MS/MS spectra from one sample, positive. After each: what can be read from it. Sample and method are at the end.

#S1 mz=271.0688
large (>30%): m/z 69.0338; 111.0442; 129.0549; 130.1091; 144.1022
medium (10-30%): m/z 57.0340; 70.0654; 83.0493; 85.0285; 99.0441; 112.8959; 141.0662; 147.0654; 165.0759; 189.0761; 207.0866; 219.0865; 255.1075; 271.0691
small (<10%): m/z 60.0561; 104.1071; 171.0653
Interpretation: Low-mass fragments fit 165.0759 C6H13O5+, 147.0654 C6H11O4+, 141.0662 C6H9N2O2+, 129.0549 C6H9O3+, 111.0442 C6H7O2+, 104.1071 C5H14NO+, 99.0441 C5H7O2+, 85.0285 C4H5O2+, 83.0493 C5H7O+, 70.0654 C4H8N+, 69.0338 C4H5O+, 57.0340 C3H5O+. Commonly read as 70.0654 (proline immonium), though other structures fit. Observed at 0.2 min.

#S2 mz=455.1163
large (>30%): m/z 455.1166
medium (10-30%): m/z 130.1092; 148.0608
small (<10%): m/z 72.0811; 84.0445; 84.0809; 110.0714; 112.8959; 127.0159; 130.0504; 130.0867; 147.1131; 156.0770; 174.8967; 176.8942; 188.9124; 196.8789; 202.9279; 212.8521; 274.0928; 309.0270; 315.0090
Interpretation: Low-mass fragments fit 156.0770 C6H10N3O2+, 148.0608 C5H10NO4+, 147.1131 C6H15N2O2+, 130.0867 C6H12NO2+, 130.0504 C5H8NO3+, 110.0714 C5H8N3+, 84.0809 C5H10N+, 84.0445 C4H6NO+, 72.0811 C4H10N+. Commonly read as 110.0714 (histidine immonium), 84.0809 (lysine or pipecolate immonium), 84.0445 (glutamate or glutamine fragment), though other structures fit. Observed at 0.3 min.

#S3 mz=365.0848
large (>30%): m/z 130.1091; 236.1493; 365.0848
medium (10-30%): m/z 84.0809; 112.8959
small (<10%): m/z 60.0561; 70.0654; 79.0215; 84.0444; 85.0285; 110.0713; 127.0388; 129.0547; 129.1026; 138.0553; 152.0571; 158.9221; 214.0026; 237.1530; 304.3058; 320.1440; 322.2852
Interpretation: Low-mass fragments fit 129.1026 C6H13N2O+, 84.0809 C5H10N+, 84.0444 C4H6NO+, 70.0654 C4H8N+. Commonly read as 84.0809 (lysine or pipecolate immonium), though other structures fit. Observed at 0.3 min.

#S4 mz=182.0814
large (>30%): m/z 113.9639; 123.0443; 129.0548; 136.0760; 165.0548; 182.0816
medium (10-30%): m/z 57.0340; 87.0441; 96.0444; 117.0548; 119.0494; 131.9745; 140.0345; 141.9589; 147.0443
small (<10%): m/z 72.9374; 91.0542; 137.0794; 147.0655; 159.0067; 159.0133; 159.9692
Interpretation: Tentatively Tyrosine, NC(Cc1ccc(O)cc1)C(=O)O (C9H11NO3, [M+H]+). (p = 0.65). Observed at 0.3 min.
Fragment ions: 57.0340 = C3H5O+ | 87.0441 = C4H7O2+ (loss of C5H5NO) | 91.0542 = C7H7+ (loss of C2H5NO3) | 96.0444 = C5H6NO+ (loss of C4H6O2) | 117.0548 = C5H9O3+ (loss of C4H3N) | 119.0494 = C8H7O+ (loss of CH5NO2) | 123.0443 = C7H7O2+ (loss of C2H5NO) | 129.0548 = C6H9O3+ (loss of C3H3N) | 136.0760 = C8H10NO+ (loss of CH2O2) | 140.0345 = C6H6NO3+ (loss of C3H6) | 147.0443 = C9H7O2+ (loss of H2O + NH3) | 165.0548 = C9H9O3+ (loss of NH3) | 182.0816 = C9H12NO3+ (precursor)
Ranked candidates for C9H11NO3 [M+H]+: Tyrosine, NC(Cc1ccc(O)cc1)C(=O)O 0.65 | other 0.35

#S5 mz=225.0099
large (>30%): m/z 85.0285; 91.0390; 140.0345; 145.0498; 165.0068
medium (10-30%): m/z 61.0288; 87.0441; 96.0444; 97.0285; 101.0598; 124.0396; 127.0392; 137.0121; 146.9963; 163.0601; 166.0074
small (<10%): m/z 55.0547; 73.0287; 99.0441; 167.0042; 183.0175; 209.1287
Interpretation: Ranked ion formulas (unconfirmed): C7H10KN2O2S+, score 0.38. Observed at 0.3 min.

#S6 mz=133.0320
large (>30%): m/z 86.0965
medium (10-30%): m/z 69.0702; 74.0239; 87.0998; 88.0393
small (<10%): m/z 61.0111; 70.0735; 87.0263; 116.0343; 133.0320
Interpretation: Low-mass fragments fit 69.0702 C5H9+. Observed at 0.3 min.

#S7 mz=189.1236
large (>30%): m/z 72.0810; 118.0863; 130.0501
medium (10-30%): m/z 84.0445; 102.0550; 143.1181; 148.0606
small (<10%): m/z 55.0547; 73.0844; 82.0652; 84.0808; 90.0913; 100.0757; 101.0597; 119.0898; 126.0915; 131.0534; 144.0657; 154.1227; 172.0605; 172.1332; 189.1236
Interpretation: C8H17N2O3+; most likely C8H16N2O3 as [M+H]+. No structure assigned. (p = 0.76). Observed at 0.3 min.
Fragment ions: 72.0810 = C4H10N+ | 84.0445 = C4H6NO+ | 100.0757 = C5H10NO+ (loss of C3H7NO2) | 101.0597 = C5H9O2+ (loss of C3H8N2O) | 102.0550 = C4H8NO2+ (loss of C4H9NO) | 118.0863 = C5H12NO2+ (loss of C3H5NO) | 130.0501 = C5H8NO3+ (loss of C3H9N) | 143.1181 = C7H15N2O+ (loss of CH2O2) | 189.1236 = C8H17N2O3+ (precursor)

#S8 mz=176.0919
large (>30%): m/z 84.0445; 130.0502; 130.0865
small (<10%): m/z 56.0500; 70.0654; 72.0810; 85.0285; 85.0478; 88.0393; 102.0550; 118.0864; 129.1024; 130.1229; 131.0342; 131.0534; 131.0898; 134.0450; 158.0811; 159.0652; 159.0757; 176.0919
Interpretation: [M+H]+ of C7H13NO4, probably Poly(gamma-ethyl L-glutamate), CCOC(=O)CCC(N)C(=O)O. (p = 0.76). Observed at 0.4 min.
Fragment ions: 56.0500 = C3H6N+ | 72.0810 = C4H10N+ | 84.0445 = C4H6NO+ (loss of C3H8O3) | 85.0285 = C4H5O2+ (loss of C3H9NO2) | 130.0502 = C5H8NO3+ (loss of C2H6O) | 130.0865 = C6H12NO2+ (loss of CH2O2) | 131.0342 = C5H7O4+ (loss of C2H7N) | 159.0652 = C7H11O4+ (loss of NH3) | 176.0919 = C7H14NO4+ (precursor)
Ranked candidates for C7H13NO4 [M+H]+: Poly(gamma-ethyl L-glutamate), CCOC(=O)CCC(N)C(=O)O 0.76 | other 0.24

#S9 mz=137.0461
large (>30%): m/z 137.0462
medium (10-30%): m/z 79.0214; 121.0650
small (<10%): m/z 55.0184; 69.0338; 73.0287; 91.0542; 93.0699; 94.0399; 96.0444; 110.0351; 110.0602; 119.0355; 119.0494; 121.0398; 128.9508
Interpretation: The ion is C5H5N4O+. Possibly formed in the source. Observed at 0.4 min.

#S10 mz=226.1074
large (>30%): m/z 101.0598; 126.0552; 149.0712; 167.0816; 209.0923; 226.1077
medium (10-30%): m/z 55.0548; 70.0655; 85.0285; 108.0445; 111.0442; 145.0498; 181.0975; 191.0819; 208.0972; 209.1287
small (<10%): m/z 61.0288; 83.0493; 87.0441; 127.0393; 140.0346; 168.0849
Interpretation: Tentative composition C11H16NO4+. (p = 0.80). Observed at 0.4 min.
Fragment ions: 55.0548 = C4H7+ | 61.0288 = C2H5O2+ | 70.0655 = C4H8N+ | 83.0493 = C5H7O+ | 85.0285 = C4H5O2+ | 87.0441 = C4H7O2+ | 101.0598 = C5H9O2+ | 108.0445 = C6H6NO+ | 111.0442 = C6H7O2+ | 126.0552 = C6H8NO2+ | 127.0393 = C6H7O3+ (loss of C5H9NO) | 140.0346 = C6H6NO3+ (loss of C5H10O) | 145.0498 = C6H9O4+ (loss of C5H7N) | 208.0972 = C11H14NO3+ (loss of H2O) | 226.1077 = C11H16NO4+ (precursor)

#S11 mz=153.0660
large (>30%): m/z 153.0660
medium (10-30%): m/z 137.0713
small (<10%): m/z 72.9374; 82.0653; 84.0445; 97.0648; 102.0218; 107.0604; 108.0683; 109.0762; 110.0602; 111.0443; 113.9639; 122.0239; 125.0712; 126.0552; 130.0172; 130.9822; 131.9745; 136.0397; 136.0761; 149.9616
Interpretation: The ion is C7H9N2O2+. Observed at 0.4 min.

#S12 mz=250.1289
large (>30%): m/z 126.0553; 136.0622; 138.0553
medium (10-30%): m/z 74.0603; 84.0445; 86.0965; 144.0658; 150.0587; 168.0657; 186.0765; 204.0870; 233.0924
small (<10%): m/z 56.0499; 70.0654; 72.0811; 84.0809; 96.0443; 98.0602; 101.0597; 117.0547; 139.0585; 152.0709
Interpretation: C10H20NO6+; most likely C10H19NO6 as [M+H]+. No structure assigned. (p = 0.79). Observed at 0.4 min.
Fragment ions: 56.0499 = C3H6N+ | 70.0654 = C4H8N+ | 72.0811 = C4H10N+ | 74.0603 = C3H8NO+ | 84.0445 = C4H6NO+ | 84.0809 = C5H10N+ | 86.0965 = C5H12N+ | 96.0443 = C5H6NO+ | 98.0602 = C5H8NO+ | 101.0597 = C5H9O2+ | 117.0547 = C5H9O3+ | 126.0553 = C6H8NO2+ | 138.0553 = C7H8NO2+ | 144.0658 = C6H10NO3+ | 152.0709 = C8H10NO2+ (loss of C2H10O4) | 168.0657 = C8H10NO3+ (loss of C2H10O3) | 186.0765 = C8H12NO4+ (loss of C2H8O2) | 204.0870 = C8H14NO5+ (loss of C2H6O)
Ranked candidates for C10H19NO6 [M+H]+: CCOC1OC(CO)C(O)C(O)C1NC(C)=O 0.17 | other 0.83

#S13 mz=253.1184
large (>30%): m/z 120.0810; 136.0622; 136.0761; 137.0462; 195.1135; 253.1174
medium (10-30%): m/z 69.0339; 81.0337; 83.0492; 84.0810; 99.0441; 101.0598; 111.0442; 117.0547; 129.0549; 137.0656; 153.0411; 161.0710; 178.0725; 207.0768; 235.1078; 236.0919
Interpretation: C12H17N2O4+; most likely C12H16N2O4 as [M+H]+. No structure assigned. (p = 0.82). Observed at 0.4 min.
Fragment ions: 69.0339 = C4H5O+ | 81.0337 = C5H5O+ | 83.0492 = C5H7O+ | 84.0810 = C5H10N+ | 99.0441 = C5H7O2+ | 101.0598 = C5H9O2+ | 111.0442 = C6H7O2+ | 117.0547 = C5H9O3+ | 120.0810 = C8H10N+ | 129.0549 = C6H9O3+ | 136.0761 = C8H10NO+ | 161.0710 = C9H9N2O+ (loss of C3H8O3) | 195.1135 = C10H15N2O2+ (loss of C2H2O2) | 207.0768 = C10H11N2O3+ (loss of C2H6O) | 235.1078 = C12H15N2O3+ (loss of H2O) | 236.0919 = C12H14NO4+ (loss of NH3) | 253.1174 = C12H17N2O4+ (precursor)

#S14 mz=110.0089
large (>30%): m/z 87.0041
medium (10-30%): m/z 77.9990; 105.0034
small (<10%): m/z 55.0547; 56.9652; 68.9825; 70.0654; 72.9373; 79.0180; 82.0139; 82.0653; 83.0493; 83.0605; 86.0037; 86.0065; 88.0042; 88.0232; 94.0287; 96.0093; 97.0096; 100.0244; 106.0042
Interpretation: Probably not a sample metabolite as such: magnesium adduct ion, MgC3H4NO2+. (p = 0.94). Observed at 0.4 min.

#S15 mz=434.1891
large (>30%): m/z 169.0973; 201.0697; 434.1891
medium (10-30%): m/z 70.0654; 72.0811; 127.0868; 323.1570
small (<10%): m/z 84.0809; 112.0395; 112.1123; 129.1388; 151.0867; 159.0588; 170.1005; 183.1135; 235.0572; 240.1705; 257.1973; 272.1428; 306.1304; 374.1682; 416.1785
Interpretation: C17H32N5O4S2+; most likely C17H31N5O4S2 as [M+H]+. No structure assigned. (p = 0.87). Observed at 0.4 min.
Fragment ions: 70.0654 = C4H8N+ | 72.0811 = C4H10N+ | 84.0809 = C5H10N+ | 112.0395 = C5H6NO2+ | 112.1123 = C7H14N+ | 127.0868 = C6H11N2O+ | 129.1388 = C7H17N2+ | 151.0867 = C8H11N2O+ | 159.0588 = C6H11N2OS+ | 169.0973 = C8H13N2O2+ | 183.1135 = C9H15N2O2+ | 240.1705 = C12H22N3O2+ | 257.1973 = C12H25N4O2+ | 272.1428 = C12H22N3O2S+ | 306.1304 = C12H24N3O2S2+ | 323.1570 = C12H27N4O2S2+ | 374.1682 = C15H28N5O2S2+ (loss of C2H4O2) | 416.1785 = C17H30N5O3S2+ (loss of H2O) | 434.1891 = C17H32N5O4S2+ (precursor)

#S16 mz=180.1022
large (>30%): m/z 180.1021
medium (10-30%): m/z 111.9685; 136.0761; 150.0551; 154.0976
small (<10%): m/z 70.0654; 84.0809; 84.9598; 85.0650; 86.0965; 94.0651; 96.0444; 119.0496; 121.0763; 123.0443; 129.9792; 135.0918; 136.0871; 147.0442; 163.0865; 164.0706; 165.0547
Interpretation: The ion is C10H14NO2+. Observed at 0.4 min.

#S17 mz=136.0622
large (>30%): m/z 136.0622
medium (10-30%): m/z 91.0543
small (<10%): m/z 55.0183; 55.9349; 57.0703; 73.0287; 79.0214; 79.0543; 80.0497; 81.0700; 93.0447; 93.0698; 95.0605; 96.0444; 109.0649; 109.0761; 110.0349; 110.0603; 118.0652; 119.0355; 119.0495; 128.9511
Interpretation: Tentative composition C5H6N5+. A better scan would help confirm this. Observed at 0.5 min.

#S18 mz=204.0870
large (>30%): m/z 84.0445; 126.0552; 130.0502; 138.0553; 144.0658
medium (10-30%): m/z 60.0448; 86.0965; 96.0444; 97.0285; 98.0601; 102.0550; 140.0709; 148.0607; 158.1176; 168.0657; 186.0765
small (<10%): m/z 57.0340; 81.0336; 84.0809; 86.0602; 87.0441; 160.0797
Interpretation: Tentatively 2-(propanoylamino)pentanedioic acid, CCC(=O)NC(CCC(=O)O)C(=O)O or a related isomer (C8H13NO5, [M+H]+). (p = 0.57). Observed at 0.5 min.
Fragment ions: 57.0340 = C3H5O+ | 60.0448 = C2H6NO+ | 81.0336 = C5H5O+ | 84.0445 = C4H6NO+ | 84.0809 = C5H10N+ | 86.0602 = C4H8NO+ | 86.0965 = C5H12N+ | 87.0441 = C4H7O2+ | 96.0444 = C5H6NO+ | 97.0285 = C5H5O2+ | 98.0601 = C5H8NO+ | 102.0550 = C4H8NO2+ | 126.0552 = C6H8NO2+ (loss of C2H6O3) | 130.0502 = C5H8NO3+ (loss of C3H6O2) | 138.0553 = C7H8NO2+ (loss of CH6O3) | 140.0709 = C7H10NO2+ (loss of CH2O2 + H2O) | 144.0658 = C6H10NO3+ (loss of C2H4O2) | 148.0607 = C5H10NO4+ (loss of C3H4O) | 168.0657 = C8H10NO3+ (loss of 2 H2O) | 186.0765 = C8H12NO4+ (loss of H2O)
Ranked candidates for C8H13NO5 [M+H]+: 2-(propanoylamino)pentanedioic acid, CCC(=O)NC(CCC(=O)O)C(=O)O 0.41 | other 0.59

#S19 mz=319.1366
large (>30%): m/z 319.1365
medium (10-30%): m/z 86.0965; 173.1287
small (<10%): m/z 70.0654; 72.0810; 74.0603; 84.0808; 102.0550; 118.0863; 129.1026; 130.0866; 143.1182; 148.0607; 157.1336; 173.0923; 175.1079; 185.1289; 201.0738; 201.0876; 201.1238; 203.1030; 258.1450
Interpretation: Low-mass fragments fit 173.1287 C8H17N2O2+, 173.0923 C7H13N2O3+, 157.1336 C8H17N2O+, 148.0607 C5H10NO4+, 143.1182 C7H15N2O+, 130.0866 C6H12NO2+, 129.1026 C6H13N2O+, 118.0863 C5H12NO2+, 102.0550 C4H8NO2+, 86.0965 C5H12N+, 84.0808 C5H10N+, 74.0603 C3H8NO+, 72.0810 C4H10N+, 70.0654 C4H8N+. Commonly read as 86.0965 (leucine or isoleucine immonium), though other structures fit. Ranked ion formulas (unconfirmed): C10H19N6O6+, score 0.12. Observed at 0.5 min.

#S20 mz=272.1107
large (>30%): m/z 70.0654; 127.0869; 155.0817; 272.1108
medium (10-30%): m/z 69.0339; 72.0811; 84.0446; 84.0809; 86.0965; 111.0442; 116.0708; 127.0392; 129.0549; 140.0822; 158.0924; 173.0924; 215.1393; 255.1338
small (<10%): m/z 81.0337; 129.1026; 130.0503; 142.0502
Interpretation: Tentative composition C10H19NNaO6+. Another ion of the same compound would help confirm this. (p = 0.70). Observed at 0.5 min.
Fragment ions: 69.0339 = C4H5O+ | 70.0654 = C4H8N+ | 72.0811 = C4H10N+ | 81.0337 = C5H5O+ | 84.0446 = C4H6NO+ | 84.0809 = C5H10N+ | 86.0965 = C5H12N+ | 111.0442 = C6H7O2+ | 116.0708 = C5H10NO2+ | 127.0392 = C6H7O3+ | 129.0549 = C6H9O3+ | 130.0503 = C5H8NO3+ | 142.0502 = C6H8NO3+ | 272.1108 = C10H19NNaO6+ (precursor)

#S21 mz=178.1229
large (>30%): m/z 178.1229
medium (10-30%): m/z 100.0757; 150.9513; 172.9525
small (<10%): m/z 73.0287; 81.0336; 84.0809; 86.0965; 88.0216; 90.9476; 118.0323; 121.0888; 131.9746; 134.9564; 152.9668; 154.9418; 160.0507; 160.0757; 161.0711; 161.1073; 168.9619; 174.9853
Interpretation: Tentative composition C11H16NO+. Observed at 0.5 min.

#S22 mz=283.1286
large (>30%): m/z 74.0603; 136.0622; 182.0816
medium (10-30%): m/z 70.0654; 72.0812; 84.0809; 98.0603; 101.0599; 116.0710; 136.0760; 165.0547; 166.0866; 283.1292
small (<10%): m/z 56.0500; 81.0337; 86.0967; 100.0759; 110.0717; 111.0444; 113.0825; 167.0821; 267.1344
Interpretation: The ion is C13H19N2O5+. (p = 0.97). Observed at 0.5 min.
Fragment ions: 56.0500 = C3H6N+ | 70.0654 = C4H8N+ | 72.0812 = C4H10N+ | 74.0603 = C3H8NO+ | 81.0337 = C5H5O+ | 84.0809 = C5H10N+ | 86.0967 = C5H12N+ | 98.0603 = C5H8NO+ | 100.0759 = C5H10NO+ | 101.0599 = C5H9O2+ | 111.0444 = C6H7O2+ | 116.0710 = C5H10NO2+ | 136.0760 = C8H10NO+ | 165.0547 = C9H9O3+ | 166.0866 = C9H12NO2+ | 167.0821 = C8H11N2O2+ | 182.0816 = C9H12NO3+ | 283.1292 = C13H19N2O5+ (precursor)

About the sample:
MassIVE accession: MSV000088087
